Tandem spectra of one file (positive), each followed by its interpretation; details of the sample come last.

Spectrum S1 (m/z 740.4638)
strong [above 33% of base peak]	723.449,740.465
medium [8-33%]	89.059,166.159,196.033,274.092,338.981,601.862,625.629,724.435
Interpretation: Best ion formula, uncertain: C32H70NO17+. A better scan would help confirm this. Much of the strong signal is not assigned to this ion. Retention 226 s.

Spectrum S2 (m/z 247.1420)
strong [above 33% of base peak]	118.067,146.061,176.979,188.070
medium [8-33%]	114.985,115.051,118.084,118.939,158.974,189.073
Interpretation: Precursor loses C3H9N to 188.070. No formula scored well. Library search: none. Retention 39 s.

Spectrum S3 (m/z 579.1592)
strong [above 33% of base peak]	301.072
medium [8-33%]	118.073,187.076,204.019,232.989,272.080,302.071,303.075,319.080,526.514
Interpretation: Candidate ion formulas, none certain: C27H28N2NaO11+ (71% of fragment height). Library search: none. Retention 155 s.

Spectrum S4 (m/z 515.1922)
strong [above 33% of base peak]	283.096 [C17H15O4+],339.159 [C21H23O4+ loss of C6H8O6]
medium [8-33%]	153.059,284.106 [C17H16O4+•],287.128 [C17H19O4+],337.215,340.158,341.166,459.908,462.270
Interpretation: Best ion formula, uncertain: C27H31O10+. Retention 260 s.

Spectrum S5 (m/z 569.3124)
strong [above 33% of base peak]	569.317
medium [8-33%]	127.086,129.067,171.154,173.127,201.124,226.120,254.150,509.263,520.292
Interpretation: Best ion formula, uncertain: C24H50NaO13+. Another ion of the same compound would help confirm this. Retention 202 s.

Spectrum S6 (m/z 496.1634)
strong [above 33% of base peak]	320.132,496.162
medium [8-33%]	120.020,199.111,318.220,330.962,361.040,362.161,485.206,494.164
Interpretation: Precursor loses C6H8O6 to 320.132. No formula scored well. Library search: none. Retention 246 s.

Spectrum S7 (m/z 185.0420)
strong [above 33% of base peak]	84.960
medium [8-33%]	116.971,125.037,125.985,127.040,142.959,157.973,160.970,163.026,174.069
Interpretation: No formula scored well. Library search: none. Retention 78 s.

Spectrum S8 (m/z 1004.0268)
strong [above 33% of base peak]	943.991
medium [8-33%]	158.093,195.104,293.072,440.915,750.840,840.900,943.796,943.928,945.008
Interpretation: Small ions: 158.093 C6H12N3O2+. No formula scored well. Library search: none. Retention 82 s.

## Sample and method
Sample origin: Homo sapiens
MS platform: maXis 4G
Study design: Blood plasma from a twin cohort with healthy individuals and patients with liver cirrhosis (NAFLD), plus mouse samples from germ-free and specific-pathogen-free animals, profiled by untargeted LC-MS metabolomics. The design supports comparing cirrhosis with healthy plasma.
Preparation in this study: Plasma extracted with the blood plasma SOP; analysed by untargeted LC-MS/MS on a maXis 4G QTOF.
Clinical group: healthy
Material: blood plasma
Data set: Nobel twin study blood plasma
